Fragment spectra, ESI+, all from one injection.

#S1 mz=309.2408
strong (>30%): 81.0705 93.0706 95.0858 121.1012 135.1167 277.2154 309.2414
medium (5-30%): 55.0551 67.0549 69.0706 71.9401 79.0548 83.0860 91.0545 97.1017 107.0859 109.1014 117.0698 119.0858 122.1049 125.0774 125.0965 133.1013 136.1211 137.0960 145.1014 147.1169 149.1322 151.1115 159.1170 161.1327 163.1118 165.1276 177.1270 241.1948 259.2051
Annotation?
Composition C19H33O3+; not identified further. Class: Fatty Acyls. Confidence 1.00. Retention time: 8.1 min.
Annotated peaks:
- 309.2414 = precursor
- 259.2051 = C18H27O+ (CH6O2 lost)
- 241.1948 = C18H25+ (CH8O3 lost)
- 177.1270 = C12H17O+
- 165.1276 = C11H17O+
- 163.1118 = C11H15O+
- 161.1327 = C12H17+
- 159.1170 = C12H15+
- 151.1115 = C10H15O+
- 149.1322 = C11H17+
- 147.1169 = C11H15+
- 145.1014 = C11H13+
- 137.0960 = C9H13O+
- 135.1167 = C10H15+
- 133.1013 = C10H13+
- 125.0965 = C8H13O+
- 121.1012 = C9H13+
- 119.0858 = C9H11+
- 117.0698 = C9H9+
- 109.1014 = C8H13+
- 107.0859 = C8H11+
- 97.1017 = C7H13+
- 95.0858 = C7H11+
- 93.0706 = C7H9+
- 91.0545 = C7H7+
- 83.0860 = C6H11+
- 81.0705 = C6H9+
- 79.0548 = C6H7+
- 69.0706 = C5H9+
- 67.0549 = C5H7+
- 55.0551 = C4H7+

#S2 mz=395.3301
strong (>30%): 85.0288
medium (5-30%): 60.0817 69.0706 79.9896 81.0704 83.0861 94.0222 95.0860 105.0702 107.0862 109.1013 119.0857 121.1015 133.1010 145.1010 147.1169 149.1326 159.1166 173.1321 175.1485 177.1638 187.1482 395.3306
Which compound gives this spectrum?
Composition C28H43O+; not identified further. Confidence 0.97. Retention time: 5.8 min.
Annotated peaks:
- 395.3306 = precursor
- 187.1482 = C14H19+
- 177.1638 = C13H21+
- 175.1485 = C13H19+
- 173.1321 = C13H17+
- 159.1166 = C12H15+
- 149.1326 = C11H17+
- 147.1169 = C11H15+
- 145.1010 = C11H13+
- 133.1010 = C10H13+
- 121.1015 = C9H13+
- 119.0857 = C9H11+
- 109.1013 = C8H13+
- 107.0862 = C8H11+
- 105.0702 = C8H9+
- 95.0860 = C7H11+
- 83.0861 = C6H11+
- 81.0704 = C6H9+
- 69.0706 = C5H9+

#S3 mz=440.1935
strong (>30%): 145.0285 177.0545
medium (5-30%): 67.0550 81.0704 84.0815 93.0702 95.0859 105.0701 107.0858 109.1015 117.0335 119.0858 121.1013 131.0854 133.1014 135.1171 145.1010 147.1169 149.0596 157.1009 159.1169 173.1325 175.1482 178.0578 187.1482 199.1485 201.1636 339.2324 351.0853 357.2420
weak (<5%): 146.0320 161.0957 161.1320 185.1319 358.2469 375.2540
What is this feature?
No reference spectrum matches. No formula scored well. Small ions: 173.1325 C13H17+, 159.1169 C12H15+, 157.1009 C12H13+, 147.1169 C11H15+, 145.1010 C11H13+, 135.1171 C10H15+, 133.1014 C10H13+, 131.0854 C10H11+, 121.1013 C9H13+, 119.0858 C9H11+, 109.1015 C8H13+, 107.0858 C8H11+, 105.0701 C8H9+, 95.0859 C7H11+, 93.0702 C7H9+, 81.0704 C6H9+. Retention time: 4.5 min.

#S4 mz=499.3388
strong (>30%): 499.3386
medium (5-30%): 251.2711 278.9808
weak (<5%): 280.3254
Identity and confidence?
Ion formula probably C29H48NaO5+. This ion alone may not settle the call. Retention time: 5.5 min.

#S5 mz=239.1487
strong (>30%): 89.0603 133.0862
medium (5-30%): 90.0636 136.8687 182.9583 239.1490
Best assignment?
Tentatively pentaethylene glycol, OCCOCCOCCOCCOCCO (C10H22O6, [M+H]+). Class: Organooxygen compounds. Confidence 0.67. Retention time: 11.7 min.
Annotated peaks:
- 239.1490 = precursor
- 133.0862 = C6H13O3+
- 89.0603 = C4H9O2+
Possible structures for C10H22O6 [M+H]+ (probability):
- pentaethylene glycol, OCCOCCOCCOCCOCCO: 0.67
- not listed: 0.33

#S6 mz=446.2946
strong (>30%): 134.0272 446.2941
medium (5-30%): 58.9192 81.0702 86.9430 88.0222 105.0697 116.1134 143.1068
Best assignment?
Ion formula probably C25H42NaO5+. What was isolated is the M+1 isotope of that ion. Retention time: 5.3 min.

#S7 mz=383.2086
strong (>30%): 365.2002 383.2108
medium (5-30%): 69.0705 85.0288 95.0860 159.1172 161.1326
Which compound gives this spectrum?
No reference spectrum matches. Formula candidates: C17H35O7S+, score 0.81; C24H28N2NaO+, score 0.11. Top candidate: [M+H]+ of C17H34O7S. Under C17H35O7S+: assigned ions: 365.2002 C17H33O6S+, 161.1326 C12H17+, 159.1172 C12H15+, 95.0860 C7H11+, 85.0288 C4H5O2+, 69.0705 C5H9+. Precursor loses H2O to 365.2002. Retention time: 5.8 min.

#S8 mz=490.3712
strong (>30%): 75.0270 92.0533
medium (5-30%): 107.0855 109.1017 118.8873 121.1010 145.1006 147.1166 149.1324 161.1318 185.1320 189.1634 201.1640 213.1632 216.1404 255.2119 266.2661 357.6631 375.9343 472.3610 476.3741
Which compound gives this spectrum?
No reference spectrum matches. Formula candidates: C30H52NO2S+, score 0.20. Precursor loses H2O to 472.3610. Small ions: 149.1324 C11H17+, 147.1166 C11H15+, 121.1010 C9H13+, 109.1017 C8H13+, 107.0855 C8H11+. Retention time: 6.3 min.

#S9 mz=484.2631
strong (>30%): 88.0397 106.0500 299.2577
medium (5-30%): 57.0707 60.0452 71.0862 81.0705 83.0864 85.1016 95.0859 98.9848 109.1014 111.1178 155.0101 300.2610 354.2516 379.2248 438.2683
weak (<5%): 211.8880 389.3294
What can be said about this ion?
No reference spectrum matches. No formula scored well. Small ions: 109.1014 C8H13+, 106.0500 C3H8NO3+, 95.0859 C7H11+, 88.0397 C3H6NO2+, 85.1016 C6H13+, 81.0705 C6H9+. Retention time: 5.7 min.

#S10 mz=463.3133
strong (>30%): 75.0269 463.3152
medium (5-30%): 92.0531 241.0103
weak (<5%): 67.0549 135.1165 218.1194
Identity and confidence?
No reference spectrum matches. Formula candidates: C30H43N2S+, score 0.31. Small ions: 135.1165 C10H15+, 67.0549 C5H7+. Retention time: 5.0 min.

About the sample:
Sample origin: Rattus norvegicus
Mass spectrometer: Q Exactive
Latitude and longitude as deposited: 42.06 N, 87.67 W
Material: feces
Method: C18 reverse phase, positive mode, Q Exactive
Extract: methanol-water methanol-water (1:1)
Strain: Sprague Dawley
Time: time point 1
Treatment: control diet
Dataset: ONR Primary - Stool and Plasma
MassIVE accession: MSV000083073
